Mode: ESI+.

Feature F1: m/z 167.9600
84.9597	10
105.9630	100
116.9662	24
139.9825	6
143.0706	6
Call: Likely inorganic or metal-containing ion. Estimated probability 0.80. Elutes at 8 s.

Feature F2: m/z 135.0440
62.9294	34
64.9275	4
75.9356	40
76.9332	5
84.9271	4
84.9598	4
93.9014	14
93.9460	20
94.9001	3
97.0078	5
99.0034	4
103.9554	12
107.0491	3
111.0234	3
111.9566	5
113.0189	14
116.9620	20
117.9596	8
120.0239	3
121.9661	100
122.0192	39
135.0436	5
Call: Tentative composition C8H7O2+. This ion alone may not settle the call. Much of the strong signal is not assigned to this ion. Elutes at 17 s.

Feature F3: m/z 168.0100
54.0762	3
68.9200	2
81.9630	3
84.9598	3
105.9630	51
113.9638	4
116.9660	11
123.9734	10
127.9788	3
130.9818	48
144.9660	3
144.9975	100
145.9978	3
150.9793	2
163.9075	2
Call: Likely inorganic or metal-containing ion. Estimated probability 0.80. Elutes at 19 s.

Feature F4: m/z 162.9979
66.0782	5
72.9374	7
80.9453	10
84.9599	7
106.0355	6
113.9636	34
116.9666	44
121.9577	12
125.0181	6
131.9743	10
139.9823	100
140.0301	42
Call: Likely inorganic or metal-containing ion. Estimated probability 0.80. Elutes at 133 s.

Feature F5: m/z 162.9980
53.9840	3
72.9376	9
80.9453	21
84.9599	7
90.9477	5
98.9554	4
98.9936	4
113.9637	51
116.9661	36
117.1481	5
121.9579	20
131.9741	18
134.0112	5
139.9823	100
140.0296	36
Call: Likely inorganic or metal-containing ion. Estimated probability 0.80. Elutes at 164 s.

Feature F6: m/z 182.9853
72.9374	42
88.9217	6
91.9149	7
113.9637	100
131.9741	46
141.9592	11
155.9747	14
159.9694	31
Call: Likely inorganic or metal-containing ion. Estimated probability 0.80. Elutes at 184 s.

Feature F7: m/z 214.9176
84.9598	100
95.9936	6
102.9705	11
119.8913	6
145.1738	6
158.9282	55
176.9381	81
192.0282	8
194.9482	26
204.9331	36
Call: Likely inorganic or metal-containing ion. Estimated probability 0.80. Elutes at 190 s.

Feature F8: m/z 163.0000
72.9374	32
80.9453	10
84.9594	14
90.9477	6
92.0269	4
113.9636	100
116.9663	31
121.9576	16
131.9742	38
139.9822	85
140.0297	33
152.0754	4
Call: Likely inorganic or metal-containing ion. Estimated probability 0.80. Elutes at 225 s.

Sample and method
Organism or sample type: Mus musculus
Instrument: Q Exactive
Sample: method: C18 reverse phase, positive mode, Q Exactive; material: six standard mix (sulfamethazine, sulfamethizole, sulfachloropyridazine, amitriptyline, coumarin 314); run type: standard; strain: C57BL/6N
Data set: ONR Primary - Stool
